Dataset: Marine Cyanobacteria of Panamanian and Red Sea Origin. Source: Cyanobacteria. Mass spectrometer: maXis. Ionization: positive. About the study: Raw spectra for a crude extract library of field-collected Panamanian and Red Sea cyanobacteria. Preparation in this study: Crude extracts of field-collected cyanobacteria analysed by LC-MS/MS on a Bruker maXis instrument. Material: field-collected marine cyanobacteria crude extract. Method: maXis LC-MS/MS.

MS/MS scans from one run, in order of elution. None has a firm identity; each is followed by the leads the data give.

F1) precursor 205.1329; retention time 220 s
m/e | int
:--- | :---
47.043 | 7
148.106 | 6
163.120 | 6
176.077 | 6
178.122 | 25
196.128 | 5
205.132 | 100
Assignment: Ion formula probably C10H18N2NaO+. A better scan would help confirm this.
Fragment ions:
- 205.132 = C10H18N2NaO+ (precursor)
- 178.122 = C9H17NNaO+ loss of HCN
- 163.120 = C8H16N2Na+ loss of C2H2O

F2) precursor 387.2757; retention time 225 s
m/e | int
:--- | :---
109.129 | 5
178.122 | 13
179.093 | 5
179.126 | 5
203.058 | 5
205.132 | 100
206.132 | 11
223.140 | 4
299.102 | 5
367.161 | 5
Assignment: Composition C20H36N4NaO2+; not identified further. A better scan would help confirm this.

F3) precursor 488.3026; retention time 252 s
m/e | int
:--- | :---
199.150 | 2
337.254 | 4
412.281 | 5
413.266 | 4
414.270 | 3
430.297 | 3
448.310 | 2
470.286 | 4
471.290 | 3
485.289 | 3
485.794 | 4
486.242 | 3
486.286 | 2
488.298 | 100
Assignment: [M+Na]+ of C26H43NO6; a weak lead is glycocholic acid, CC(CCC(=O)NCC(=O)O)C1CCC2C3C(O)CC4CC(O)CCC4(C)C3CC(O)C12C or something close to it. Likely class: Steroids and steroid derivatives.
Fragment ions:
- 488.298 = C26H43NNaO6+ (precursor)
- 470.286 = C26H41NNaO5+ loss of H2O
- 448.310 = C26H42NO5+ loss of HNaO
- 413.266 = C24H38NaO4+ loss of C2H5NO2
- 199.150 = C15H19+

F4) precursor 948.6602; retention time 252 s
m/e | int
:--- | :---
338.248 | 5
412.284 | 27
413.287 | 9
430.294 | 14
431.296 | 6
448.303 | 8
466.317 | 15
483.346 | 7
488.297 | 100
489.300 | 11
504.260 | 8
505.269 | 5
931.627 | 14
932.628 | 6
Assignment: [2M+NH4]+ of C26H43NO6; a weak lead is glycocholic acid, CC(CCC(=O)NCC(=O)O)C1CCC2C3C(O)CC4CC(O)CCC4(C)C3CC(O)C12C or something close to it. Another ion of the same compound would help confirm this.
Fragment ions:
- 931.627 = C52H87N2O12+ loss of NH3

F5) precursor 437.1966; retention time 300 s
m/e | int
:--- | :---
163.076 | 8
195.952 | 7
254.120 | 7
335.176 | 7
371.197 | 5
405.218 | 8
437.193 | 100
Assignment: Ion formula probably C24H30NaO6+. Another ion of the same compound would help confirm this.

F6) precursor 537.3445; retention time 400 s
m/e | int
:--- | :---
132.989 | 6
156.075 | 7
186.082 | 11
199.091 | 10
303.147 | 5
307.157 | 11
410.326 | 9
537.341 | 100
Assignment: Ion formula probably C28H50NaO8+. A better scan would help confirm this.

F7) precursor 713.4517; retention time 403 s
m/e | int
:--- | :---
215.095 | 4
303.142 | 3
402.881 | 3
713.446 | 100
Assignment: Ion formula probably C36H66NaO12+. Another ion of the same compound would help confirm this.

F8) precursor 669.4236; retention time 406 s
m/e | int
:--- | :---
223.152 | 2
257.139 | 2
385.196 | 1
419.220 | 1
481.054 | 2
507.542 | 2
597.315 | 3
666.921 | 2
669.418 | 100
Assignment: Ion formula probably C34H62NaO11+. Another ion of the same compound would help confirm this.

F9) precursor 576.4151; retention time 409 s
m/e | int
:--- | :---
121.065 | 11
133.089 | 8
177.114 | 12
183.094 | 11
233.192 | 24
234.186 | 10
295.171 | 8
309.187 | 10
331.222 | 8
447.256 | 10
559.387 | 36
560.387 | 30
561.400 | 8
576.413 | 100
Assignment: Ion formula probably C30H58NO9+. A better scan would help confirm this.
Fragment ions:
- 576.413 = C30H58NO9+ (precursor)
- 559.387 = C30H55O9+ loss of NH3
- 447.256 = C22H39O9+ loss of C8H19N
- 309.187 = C21H25O2+
- 295.171 = C20H23O2+
- 234.186 = C15H24NO+
- 233.192 = C16H25O+
- 177.114 = C8H17O4+
- 121.065 = C8H9O+

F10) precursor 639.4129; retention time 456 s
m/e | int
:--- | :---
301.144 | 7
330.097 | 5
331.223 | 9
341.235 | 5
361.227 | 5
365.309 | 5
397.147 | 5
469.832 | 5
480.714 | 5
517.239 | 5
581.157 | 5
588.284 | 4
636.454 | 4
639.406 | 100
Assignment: Ion formula probably C33H60NaO10+. Another ion of the same compound would help confirm this.

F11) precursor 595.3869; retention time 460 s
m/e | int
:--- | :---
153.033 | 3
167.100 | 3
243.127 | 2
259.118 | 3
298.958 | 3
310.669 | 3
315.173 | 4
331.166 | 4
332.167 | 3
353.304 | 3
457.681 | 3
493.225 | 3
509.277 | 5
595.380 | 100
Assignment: Ion formula probably C31H56NaO9+. Another ion of the same compound would help confirm this.

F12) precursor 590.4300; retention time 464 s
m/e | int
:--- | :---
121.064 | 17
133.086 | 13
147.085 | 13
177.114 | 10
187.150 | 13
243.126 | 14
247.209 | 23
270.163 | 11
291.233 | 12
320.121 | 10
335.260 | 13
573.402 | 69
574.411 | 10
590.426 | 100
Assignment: Ion formula probably C31H60NO9+.
Fragment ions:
- 590.426 = C31H60NO9+ (precursor)
- 573.402 = C31H57O9+ loss of NH3
- 291.233 = C19H31O2+
- 187.150 = C14H19+
- 121.064 = C8H9O+

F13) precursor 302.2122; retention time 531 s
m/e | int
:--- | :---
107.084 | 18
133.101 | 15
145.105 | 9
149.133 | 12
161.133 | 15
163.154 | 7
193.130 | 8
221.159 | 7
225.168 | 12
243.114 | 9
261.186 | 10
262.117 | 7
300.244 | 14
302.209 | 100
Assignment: Ion formula probably C19H28NO2+.

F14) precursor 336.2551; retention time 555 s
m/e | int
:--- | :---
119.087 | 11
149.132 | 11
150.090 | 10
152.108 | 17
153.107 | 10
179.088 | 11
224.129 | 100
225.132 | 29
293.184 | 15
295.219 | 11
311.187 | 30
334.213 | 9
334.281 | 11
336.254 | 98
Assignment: Ion formula probably C20H34NO3+.
Fragment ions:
- 336.254 = C20H34NO3+ (precursor)
- 224.129 = C12H18NO3+ loss of C8H16
- 152.108 = C9H14NO+ loss of C11H20O2
- 150.090 = C9H12NO+ loss of C11H22O2
- 149.132 = C11H17+ loss of C9H17NO3
- 119.087 = C9H11+

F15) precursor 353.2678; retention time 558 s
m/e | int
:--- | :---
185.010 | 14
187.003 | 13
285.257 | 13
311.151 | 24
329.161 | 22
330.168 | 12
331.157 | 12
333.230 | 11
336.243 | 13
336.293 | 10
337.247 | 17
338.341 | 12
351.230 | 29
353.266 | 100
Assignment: Composition C19H38NaO4+; not identified further. Another ion of the same compound would help confirm this. Much of the strong signal is not assigned to this ion.

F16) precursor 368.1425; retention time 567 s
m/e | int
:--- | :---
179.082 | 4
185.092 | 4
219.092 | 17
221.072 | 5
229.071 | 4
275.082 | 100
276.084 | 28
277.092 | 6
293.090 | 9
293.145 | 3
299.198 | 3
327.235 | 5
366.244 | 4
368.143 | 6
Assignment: C23H18N3O2+; most likely C23H17N3O2 as [M+H]+. No structure assigned.
Candidates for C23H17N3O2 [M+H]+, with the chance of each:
- 43% O=C(Nc1ccccc1)c1cc2ccccc2c(N=Nc2ccccc2)c1O
- 4% 6-oxo-N,3,4-triphenyl-1H-pyridazine-5-carboxamide, O=C(Nc1ccccc1)c1c(-c2ccccc2)c(-c2ccccc2)n[nH]c1=O
- 53% other
Fragment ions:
- 368.143 = C23H18N3O2+ (precursor)
- 275.082 = C17H11N2O2+ loss of C6H7N
- 221.072 = C14H9N2O+ loss of C9H9NO
- 219.092 = C15H11N2+ loss of C8H7NO2
- 179.082 = C9H11N2O2+ loss of C14H7N

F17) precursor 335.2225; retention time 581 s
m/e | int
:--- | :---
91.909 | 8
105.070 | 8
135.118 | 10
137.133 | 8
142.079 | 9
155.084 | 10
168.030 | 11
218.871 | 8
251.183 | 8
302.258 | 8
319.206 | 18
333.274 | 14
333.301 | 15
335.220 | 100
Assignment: Ion formula probably C18H32NaO4+. Another ion of the same compound would help confirm this.

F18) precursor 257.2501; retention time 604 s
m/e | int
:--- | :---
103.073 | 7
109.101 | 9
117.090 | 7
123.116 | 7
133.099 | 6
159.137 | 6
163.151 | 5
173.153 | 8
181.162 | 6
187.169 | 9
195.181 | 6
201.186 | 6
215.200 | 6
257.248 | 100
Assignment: Ion formula probably C16H33O2+.

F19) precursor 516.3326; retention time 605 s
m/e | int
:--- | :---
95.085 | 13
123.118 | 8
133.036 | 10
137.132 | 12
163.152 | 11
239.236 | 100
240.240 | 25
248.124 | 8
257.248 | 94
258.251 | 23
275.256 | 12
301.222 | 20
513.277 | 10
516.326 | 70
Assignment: Ion formula probably C28H47NNaO6+. A better scan would help confirm this.
Fragment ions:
- 516.326 = C28H47NNaO6+ (precursor)
- 275.256 = C16H35O3+
- 257.248 = C16H33O2+
- 248.124 = C12H19NNaO3+
- 239.236 = C16H31O+
- 123.118 = C9H15+
- 95.085 = C7H11+

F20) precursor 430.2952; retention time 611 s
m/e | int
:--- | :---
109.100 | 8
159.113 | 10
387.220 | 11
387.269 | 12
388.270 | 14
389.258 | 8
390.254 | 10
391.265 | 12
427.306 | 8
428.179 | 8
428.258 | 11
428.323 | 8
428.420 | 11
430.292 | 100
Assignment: Ion formula probably C24H41NNaO4+. Another ion of the same compound would help confirm this.

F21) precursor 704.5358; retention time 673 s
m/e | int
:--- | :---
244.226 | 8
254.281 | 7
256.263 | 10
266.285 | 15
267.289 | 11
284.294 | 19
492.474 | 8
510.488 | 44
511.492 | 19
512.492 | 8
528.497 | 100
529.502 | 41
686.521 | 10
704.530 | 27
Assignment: Likely Alpha-Galactouronosylceramide II, CCCCCCCCCCCCCCCC(O)C(COC1OC(C(=O)O)C(O)C(O)C1O)NC(=O)C(O)CCCCCCCCCCCC or a close isomer (C38H73NO10, [M+H]+).
Candidates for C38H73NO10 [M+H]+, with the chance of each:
- 70% Alpha-Galactouronosylceramide II, CCCCCCCCCCCCCCCC(O)C(COC1OC(C(=O)O)C(O)C(O)C1O)NC(=O)C(O)CCCCCCCCCCCC
- 30% other
Fragment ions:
- 704.530 = C38H74NO10+ (precursor)
- 686.521 = C38H72NO9+ loss of H2O
- 528.497 = C32H66NO4+ loss of C6H8O6
- 510.488 = C32H64NO3+ loss of C6H10O7
- 492.474 = C32H62NO2+
- 284.294 = C18H38NO+
- 266.285 = C18H36N+
- 256.263 = C16H34NO+
- 244.226 = C14H30NO2+

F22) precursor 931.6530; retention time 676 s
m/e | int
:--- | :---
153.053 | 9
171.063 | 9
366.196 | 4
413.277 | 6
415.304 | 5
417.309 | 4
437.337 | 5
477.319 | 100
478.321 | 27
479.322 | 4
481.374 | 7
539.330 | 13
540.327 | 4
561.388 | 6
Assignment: Ion formula probably C52H92NaO12+.
Fragment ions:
- 539.330 = C31H48NaO6+
- 481.374 = C25H53O8+
- 417.309 = C28H42NaO+
- 171.063 = C6H12NaO4+

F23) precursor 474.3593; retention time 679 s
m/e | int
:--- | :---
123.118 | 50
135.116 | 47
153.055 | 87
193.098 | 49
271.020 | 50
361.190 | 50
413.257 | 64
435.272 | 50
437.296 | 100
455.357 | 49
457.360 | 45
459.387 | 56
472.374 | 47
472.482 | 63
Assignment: Ion formula probably C29H48NO4+. A better scan would help confirm this.

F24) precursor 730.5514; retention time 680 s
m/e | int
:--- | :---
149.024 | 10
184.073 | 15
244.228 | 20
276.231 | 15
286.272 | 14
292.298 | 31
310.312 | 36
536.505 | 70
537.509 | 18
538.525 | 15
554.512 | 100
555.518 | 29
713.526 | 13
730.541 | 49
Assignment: [M+H]+ of C40H75NO10; a weak lead is CCCCCCC=CCCCCCCCCCC(O)C(COC1OC(C(=O)O)C(O)C(O)C1O)NC(=O)C(O)CCCCCCCCCCCC or something close to it.
Candidates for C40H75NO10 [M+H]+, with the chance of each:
- 62% CCCCCCC=CCCCCCCCCCC(O)C(COC1OC(C(=O)O)C(O)C(O)C1O)NC(=O)C(O)CCCCCCCCCCCC
- 38% other
Fragment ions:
- 730.541 = C40H76NO10+ (precursor)
- 713.526 = C40H73O10+ loss of NH3
- 554.512 = C34H68NO4+ loss of C6H8O6
- 538.525 = C34H68NO3+ loss of C6H8O7
- 536.505 = C34H66NO3+ loss of C6H10O7
- 310.312 = C20H40NO+
- 292.298 = C20H38N+
- 286.272 = C17H36NO2+
- 276.231 = C18H30NO+
- 244.228 = C14H30NO2+
- 149.024 = C8H5O3+

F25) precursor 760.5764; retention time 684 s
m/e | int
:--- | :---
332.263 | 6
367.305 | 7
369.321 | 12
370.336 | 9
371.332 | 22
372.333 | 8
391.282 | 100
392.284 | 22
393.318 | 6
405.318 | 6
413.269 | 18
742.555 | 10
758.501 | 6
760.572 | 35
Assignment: Ion formula probably C44H80NaO8+. The selected precursor is its M+1 isotope peak.

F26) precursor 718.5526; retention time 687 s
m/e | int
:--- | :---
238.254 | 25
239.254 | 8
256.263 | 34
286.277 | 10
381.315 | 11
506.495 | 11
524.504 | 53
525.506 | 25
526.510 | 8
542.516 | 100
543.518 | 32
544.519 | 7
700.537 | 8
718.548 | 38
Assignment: [M+H]+ of C39H75NO10; a weak lead is CCCCCCCCCCCCCCCC(O)C(COC1OC(C(=O)O)C(O)C(O)C1O)NC(=O)C(O)CCCCCCCCCCCCC or something close to it. A better scan would help confirm this.
Candidates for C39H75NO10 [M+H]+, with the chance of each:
- 59% CCCCCCCCCCCCCCCC(O)C(COC1OC(C(=O)O)C(O)C(O)C1O)NC(=O)C(O)CCCCCCCCCCCCC
- 41% other
Fragment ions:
- 718.548 = C39H76NO10+ (precursor)
- 700.537 = C39H74NO9+ loss of H2O
- 542.516 = C33H68NO4+ loss of C6H8O6
- 524.504 = C33H66NO3+ loss of C6H10O7
- 506.495 = C33H64NO2+
- 381.315 = C27H41O+
- 286.277 = C17H36NO2+
- 256.263 = C16H34NO+
- 238.254 = C16H32N+

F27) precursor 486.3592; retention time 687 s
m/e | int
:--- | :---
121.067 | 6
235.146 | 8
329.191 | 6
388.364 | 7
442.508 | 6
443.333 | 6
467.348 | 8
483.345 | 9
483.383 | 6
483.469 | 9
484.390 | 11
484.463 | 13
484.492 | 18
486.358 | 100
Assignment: Ion formula probably C28H49NNaO4+. Another ion of the same compound would help confirm this.

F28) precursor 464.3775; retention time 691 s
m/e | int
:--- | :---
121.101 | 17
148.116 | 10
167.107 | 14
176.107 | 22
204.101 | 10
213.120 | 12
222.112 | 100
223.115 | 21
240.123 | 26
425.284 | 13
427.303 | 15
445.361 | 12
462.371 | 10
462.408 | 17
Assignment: Ion formula probably C28H50NO4+. Likely class: Fatty Acyls. A better scan would help confirm this.
Fragment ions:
- 240.123 = C12H18NO4+
- 222.112 = C12H16NO3+
- 204.101 = C12H14NO2+
- 176.107 = C11H14NO+
- 167.107 = C10H15O2+
- 121.101 = C9H13+

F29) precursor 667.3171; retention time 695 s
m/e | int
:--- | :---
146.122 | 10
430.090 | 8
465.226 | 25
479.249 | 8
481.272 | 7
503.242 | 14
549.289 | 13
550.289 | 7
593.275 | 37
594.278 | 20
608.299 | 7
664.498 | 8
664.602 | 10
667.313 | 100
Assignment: C38H43N4O7+; most likely C38H42N4O7 as [M+H]+. No structure assigned. A better scan would help confirm this.
Candidates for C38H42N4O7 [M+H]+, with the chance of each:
- 18% COC(=O)CCC1=C(C)c2cc3[nH]c(cc4nc(cc5[nH]c(cc1n2)c(C)c5CCC(=O)OC)C(CCC(=O)OC)=C4C)c(C)c3C(C)=O
- 4% C=Cc1c2[nH]c(c1C)C=C1N=C(C(=C(O)C(=O)OC)C3=NC(=CC4=NC(=C2)C(C)=C4CC)C(C)=C3C(=O)OC)C(CCC(=O)OCC)C1C
- 3% CCC1=C(C)C2=NC1=CC1=C(C)C3=C(O)C(C)(C(=O)OC)C(=C4NC(=CC5=NC(=C2)C(CC(=O)OC)=C5C)C(C)C4CCC(=O)OC)C3=N1
- 75% other
Fragment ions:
- 667.313 = C38H43N4O7+ (precursor)
- 593.275 = C35H37N4O5+ loss of C3H6O2
- 430.090 = C24H16NO7+
